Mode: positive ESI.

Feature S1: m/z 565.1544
strong (>30%): 325.070 [C18H13O6+] 337.069 [C19H13O6+] 349.071 379.081 391.079 397.093 [C21H17O8+ (C5H12O6 lost)] 409.093 427.103 [C22H19O9+ (C4H10O5 lost)] 481.111 [C25H21O10+ (CH8O4 lost)] 511.122 [C26H23O11+ (3 H2O lost)] 529.137 [C26H25O12+ (2 H2O lost)]
medium (5-30%): 295.062 [C17H11O5+] 307.058 [C18H11O5+] 355.082 [C19H15O7+] 380.084 392.085 410.093 433.093 [C24H17O8+ (C2H12O6 lost)] 445.099 [C18H21O13+ (C8H8O lost)] 469.111 [C24H21O10+ (C2H8O4 lost)] 493.112 [C26H21O10+ (H8O4 lost)] 499.123 [C25H23O11+ (CH6O3 lost)]
Annotation: Composition C26H29O14+; not identified further. Likely class: Flavonoids. Estimated probability 1.00. Elutes at 3.5 min.

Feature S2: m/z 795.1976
strong (>30%): 493.151 795.196 [C33H40NaO21+ precursor]
medium (5-30%): 303.050 [C15H11O7+] 325.056 [C14H13O9+] 331.098 494.153 509.118
weak (<5%): 406.085 487.087
Annotation: C33H40NaO21+; most likely C33H40O21 as [M+Na]+. No structure assigned. Estimated probability 0.89. Elutes at 3.6 min.
Chance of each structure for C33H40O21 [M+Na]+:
  0.18 quercetin-3-O-glc-1-3-rham-1-6-glucoside, CC1OC(OCC2OC(Oc3c(-c4ccc(O)c(O)c4)oc4cc(O)cc(O)c4c3=O)C(O)C(O)C2O)C(O)C(OC2OC(CO)C(O)C(O)C2O)C1O
  0.06 CC1OC(OCC2OC(Oc3c(-c4ccc(O)c(O)c4)oc4cc(O)cc(O)c4c3=O)C(O)C(O)C2OC2OC(CO)C(O)C(O)C2O)C(O)C(O)C1O
  0.05 CC1OC(Oc2c(-c3ccc(O)c(O)c3)oc3cc(O)cc(O)c3c2=O)C(O)C(O)C1OC1OC(COC2OC(CO)C(O)C(O)C2O)C(O)C(O)C1O
  0.04 Quercetin 3-O-glucosylrutinoside, CC1OC(OCC2OC(Oc3c(-c4ccc(O)c(O)c4)oc4cc(O)cc(O)c4c3=O)C(O)C(O)C2O)C(O)C(O)C1OC1OC(CO)C(O)C(O)C1O
  0.67 other

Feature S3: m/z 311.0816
strong (>30%): 108.044 [C6H6NO+] 156.012 [C6H6NO2S+ (C6H9N3O2 lost)] 156.076 [C6H10N3O2+ (C6H5NO2S lost)]
medium (5-30%): 92.050 [C6H6N+] 127.050 [C5H7N2O2+ (C7H8N2O2S lost)] 154.062 [C6H8N3O2+ (C6H7NO2S lost)] 155.070 [C8H11O3+ (C4H4N4OS lost)] 157.075 [C10H9N2+ (C2H6N2O4S lost)] 173.058 218.022 [C6H8N3O4S+ (C6H7N lost)] 230.078 245.103 [C12H13N4O2+ (H2O2S lost)] 311.080 [C12H15N4O4S+ precursor]
weak (<5%): 141.051 157.052 158.009 236.031
Annotation: [M+H]+ of C12H14N4O4S, probably Sulfadimethoxine, COc1cc(NS(=O)(=O)c2ccc(N)cc2)nc(OC)n1. Estimated probability 0.79. Elutes at 4.3 min.
Chance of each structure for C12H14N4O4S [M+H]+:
  0.79 Sulfadimethoxine, COc1cc(NS(=O)(=O)c2ccc(N)cc2)nc(OC)n1
  0.09 sulphamoprine, COc1cc(OC)nc(NS(=O)(=O)c2ccc(N)cc2)n1
  0.05 Sulfadoxine, COc1ncnc(NS(=O)(=O)c2ccc(N)cc2)c1OC
  0.07 other

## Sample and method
Species: Camellia sinensis
Instrument: maXis
Preparation in this study: Tea brewed in hot water or dry leaves extracted in ethanol-water (FoodOmics protocol); C18 reversed-phase UHPLC, Bruker maXis Impact HD, ESI positive mode, MS and MS/MS.
Brand: Allegro
Material: brewed tea beverage
Strain: White tea
Extract: ethanol-water (9:1)
Time: 4 minutes brewing
Method: C18 RP-UHPLC, maXis Impact HD, ESI positive
Project: Sytem wide MS class 2018 Food group 5 tea
